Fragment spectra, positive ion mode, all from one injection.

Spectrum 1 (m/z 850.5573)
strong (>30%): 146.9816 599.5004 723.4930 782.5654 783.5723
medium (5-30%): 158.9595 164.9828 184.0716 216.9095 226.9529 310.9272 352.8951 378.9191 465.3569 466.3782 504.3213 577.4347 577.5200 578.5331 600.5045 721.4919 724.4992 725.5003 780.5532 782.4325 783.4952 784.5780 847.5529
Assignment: Ion formula probably C45H82NNaO10P+. Another ion of the same compound would help confirm this. Estimated probability 0.53. Retention time: 8.8 min.
Assigned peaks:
  146.9816 = C2H5NaO4P+
  578.5331 = C40H68NO+
  783.5723 = C44H82NO8P+•

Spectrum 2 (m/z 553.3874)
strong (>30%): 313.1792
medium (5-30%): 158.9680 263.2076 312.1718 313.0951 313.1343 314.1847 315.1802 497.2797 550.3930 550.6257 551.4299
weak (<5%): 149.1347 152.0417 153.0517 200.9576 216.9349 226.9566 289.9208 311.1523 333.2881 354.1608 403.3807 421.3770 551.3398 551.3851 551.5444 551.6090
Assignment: Ion formula probably C30H58NaO5S+. Estimated probability 0.67. Retention time: 8.9 min.
Candidates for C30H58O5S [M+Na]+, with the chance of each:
  Didodecyl 3,3'-sulphinylbispropionate, CCCCCCCCCCCCOC(=O)CC[S+]([O-])CCC(=O)OCCCCCCCCCCCC (34%)
  other (66%)
Assigned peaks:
  153.0517 = C6H10NaO3+
  313.1792 = C15H30NaO3S+

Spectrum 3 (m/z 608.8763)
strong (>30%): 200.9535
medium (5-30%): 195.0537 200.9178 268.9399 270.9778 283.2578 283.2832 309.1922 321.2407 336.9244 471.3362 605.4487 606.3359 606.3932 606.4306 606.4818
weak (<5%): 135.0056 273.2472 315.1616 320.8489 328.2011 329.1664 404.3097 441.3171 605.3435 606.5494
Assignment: Likely inorganic or metal-containing ion. A better scan would help confirm this. Estimated probability 0.78. Retention time: 8.8 min.

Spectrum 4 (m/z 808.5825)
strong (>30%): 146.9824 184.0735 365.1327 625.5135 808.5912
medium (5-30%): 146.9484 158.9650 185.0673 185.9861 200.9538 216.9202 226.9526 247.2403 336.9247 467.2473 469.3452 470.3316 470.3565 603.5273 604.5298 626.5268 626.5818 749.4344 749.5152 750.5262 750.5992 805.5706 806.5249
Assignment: Ion formula probably C46H83NO8P+. Class: Glycerophospholipids. Estimated probability 0.80. Retention time: 8.8 min.
Assigned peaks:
  146.9484 = C3O5P+
  184.0735 = C5H15NO4P+
  247.2403 = C18H31+
  469.3452 = C27H50O4P+
  749.5152 = C43H74O8P+ loss of C3H9N
  808.5912 = C46H83NO8P+ precursor

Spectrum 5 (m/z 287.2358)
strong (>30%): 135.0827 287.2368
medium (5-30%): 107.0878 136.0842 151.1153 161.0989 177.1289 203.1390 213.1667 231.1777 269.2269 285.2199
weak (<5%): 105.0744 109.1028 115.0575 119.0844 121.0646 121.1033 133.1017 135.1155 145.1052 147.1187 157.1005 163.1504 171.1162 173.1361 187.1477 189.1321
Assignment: Ion formula C20H31O+; adduct and structure open. Retention time: 7.3 min.

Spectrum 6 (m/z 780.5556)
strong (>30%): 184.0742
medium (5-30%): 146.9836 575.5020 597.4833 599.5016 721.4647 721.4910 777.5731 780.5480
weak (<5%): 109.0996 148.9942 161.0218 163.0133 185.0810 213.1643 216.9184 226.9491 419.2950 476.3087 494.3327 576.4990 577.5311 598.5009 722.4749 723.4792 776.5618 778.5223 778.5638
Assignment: Ion formula probably C42H80NNaO8P+. Estimated probability 0.62. Retention time: 7.8 min.
Assigned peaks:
  146.9836 = C4H4O4P+
  780.5480 = C42H80NNaO8P+ precursor

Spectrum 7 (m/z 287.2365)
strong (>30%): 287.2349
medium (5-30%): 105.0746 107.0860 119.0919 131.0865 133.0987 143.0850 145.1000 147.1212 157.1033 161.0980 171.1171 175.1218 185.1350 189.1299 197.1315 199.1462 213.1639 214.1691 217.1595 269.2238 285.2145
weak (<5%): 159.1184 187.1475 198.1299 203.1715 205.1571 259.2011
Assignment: Ion formula C20H31O+; adduct and structure open. Retention time: 7.2 min.

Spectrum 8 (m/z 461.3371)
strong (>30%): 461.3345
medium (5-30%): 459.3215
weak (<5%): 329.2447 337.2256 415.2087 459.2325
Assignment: Tentative formulas, best first: C27H45N2O4+ (score 0.09, explains 70%). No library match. Retention time: 8.1 min.

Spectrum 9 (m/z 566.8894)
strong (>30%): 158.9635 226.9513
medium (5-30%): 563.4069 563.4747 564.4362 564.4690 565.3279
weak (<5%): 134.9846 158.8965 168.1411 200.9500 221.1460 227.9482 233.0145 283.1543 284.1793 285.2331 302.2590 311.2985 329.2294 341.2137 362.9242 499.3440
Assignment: Reads as salt cluster ion (C8O8F12Na5+). Estimated probability 0.53. Retention time: 9.3 min.

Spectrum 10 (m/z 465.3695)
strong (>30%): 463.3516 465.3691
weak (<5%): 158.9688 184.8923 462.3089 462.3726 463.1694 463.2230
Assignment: Tentative formulas, best first: C27H49N2O4+ (score 0.11, explains 58%). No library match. Retention time: 8.8 min.

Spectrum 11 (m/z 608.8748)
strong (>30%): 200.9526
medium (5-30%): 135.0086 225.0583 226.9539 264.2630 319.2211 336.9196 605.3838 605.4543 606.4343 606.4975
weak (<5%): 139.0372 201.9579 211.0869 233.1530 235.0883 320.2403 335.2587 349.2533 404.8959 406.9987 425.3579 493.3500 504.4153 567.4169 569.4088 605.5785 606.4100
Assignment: Likely inorganic or metal-containing ion. A better scan would help confirm this. Estimated probability 0.78. Retention time: 9.0 min.

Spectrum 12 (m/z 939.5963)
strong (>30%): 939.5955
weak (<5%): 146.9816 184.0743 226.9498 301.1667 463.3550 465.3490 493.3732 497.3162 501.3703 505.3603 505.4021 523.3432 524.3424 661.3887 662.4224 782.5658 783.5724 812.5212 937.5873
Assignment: Tentatively the lipid PI 42:6 (C51H87O13P, [M+H]+). A better scan would help confirm this. Estimated probability 0.67. Retention time: 8.6 min.
Assigned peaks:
  184.0743 = C9H12O4+•
  301.1667 = C15H25O6+
  493.3732 = C26H53O8+
  524.3424 = C33H49O3P+•
  939.5955 = C51H88O13P+ precursor

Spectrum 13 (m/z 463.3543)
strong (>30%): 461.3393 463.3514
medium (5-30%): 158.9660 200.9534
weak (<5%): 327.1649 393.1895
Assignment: Tentative formulas, best first: C32H47O2+ (score 0.09, explains 38%). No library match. Retention time: 9.1 min.

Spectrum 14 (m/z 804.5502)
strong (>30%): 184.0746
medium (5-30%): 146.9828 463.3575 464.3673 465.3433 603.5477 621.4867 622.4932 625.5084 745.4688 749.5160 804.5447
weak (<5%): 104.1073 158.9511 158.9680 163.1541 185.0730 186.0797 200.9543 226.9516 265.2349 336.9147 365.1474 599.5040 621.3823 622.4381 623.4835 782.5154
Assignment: Ion C46H79NO8P+, likely [M+H]+ of C46H78NO8P; structure open. Class: Glycerophospholipids. Estimated probability 0.84. Retention time: 8.5 min.
Assigned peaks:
  749.5160 = C43H74O8P+ loss of C3H5N
  804.5447 = C46H79NO8P+ precursor

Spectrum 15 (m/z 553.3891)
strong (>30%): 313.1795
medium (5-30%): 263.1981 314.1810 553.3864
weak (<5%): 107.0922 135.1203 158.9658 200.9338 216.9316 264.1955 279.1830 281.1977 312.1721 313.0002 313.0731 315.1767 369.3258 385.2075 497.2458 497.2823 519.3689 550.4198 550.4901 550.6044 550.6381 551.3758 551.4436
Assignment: Ion formula probably C30H58NaO5S+. Estimated probability 0.71. Retention time: 8.9 min.
Candidates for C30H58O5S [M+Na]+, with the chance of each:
  Didodecyl 3,3'-sulphinylbispropionate, CCCCCCCCCCCCOC(=O)CC[S+]([O-])CCC(=O)OCCCCCCCCCCCC (37%)
  other (63%)
Assigned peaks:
  263.1981 = C15H28NaO2+
  313.1795 = C15H30NaO3S+
  553.3864 = C30H58NaO5S+ precursor

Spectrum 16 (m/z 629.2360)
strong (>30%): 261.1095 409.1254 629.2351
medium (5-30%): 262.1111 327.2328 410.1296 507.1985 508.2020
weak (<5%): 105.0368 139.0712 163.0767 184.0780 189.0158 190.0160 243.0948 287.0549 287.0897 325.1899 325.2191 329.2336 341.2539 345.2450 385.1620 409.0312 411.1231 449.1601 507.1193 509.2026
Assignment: Ion C34H38NaO10+, likely [M+Na]+ of C34H38O10; structure open. A better scan would help confirm this. Estimated probability 0.76. Retention time: 7.0 min.
Assigned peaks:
  189.0158 = C8H6NaO4+
  261.1095 = C13H18NaO4+
  327.2328 = C22H31O2+
  629.2351 = C34H38NaO10+ precursor

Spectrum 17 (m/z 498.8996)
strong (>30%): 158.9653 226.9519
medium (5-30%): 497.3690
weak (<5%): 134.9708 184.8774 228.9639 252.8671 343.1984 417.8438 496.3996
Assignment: Likely inorganic or metal-containing ion. Estimated probability 0.80. Retention time: 9.3 min.

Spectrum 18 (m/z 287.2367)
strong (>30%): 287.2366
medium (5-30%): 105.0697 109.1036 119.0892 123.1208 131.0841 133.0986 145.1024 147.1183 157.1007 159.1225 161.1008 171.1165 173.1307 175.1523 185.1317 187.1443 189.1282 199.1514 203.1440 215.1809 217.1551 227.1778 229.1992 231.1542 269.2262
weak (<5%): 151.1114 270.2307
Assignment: Ion formula C20H31O+; adduct and structure open. Retention time: 7.2 min.

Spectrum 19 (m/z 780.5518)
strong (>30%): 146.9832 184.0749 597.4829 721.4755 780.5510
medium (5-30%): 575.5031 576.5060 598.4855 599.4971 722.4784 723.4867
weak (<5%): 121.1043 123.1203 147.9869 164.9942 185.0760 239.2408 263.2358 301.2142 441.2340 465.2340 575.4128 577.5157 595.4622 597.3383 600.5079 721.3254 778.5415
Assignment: Tentatively the lipid PC 34:2 (C42H80NO8P, [M+Na]+). Estimated probability 0.60. Retention time: 7.5 min.
Assigned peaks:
  146.9832 = C4H4O4P+
  184.0749 = C12H10NO+
  721.4755 = C39H71NaO8P+ loss of C3H9N
  780.5510 = C42H80NNaO8P+ precursor

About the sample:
Source given for the study: animalia
Acquired on: maXis
Preparation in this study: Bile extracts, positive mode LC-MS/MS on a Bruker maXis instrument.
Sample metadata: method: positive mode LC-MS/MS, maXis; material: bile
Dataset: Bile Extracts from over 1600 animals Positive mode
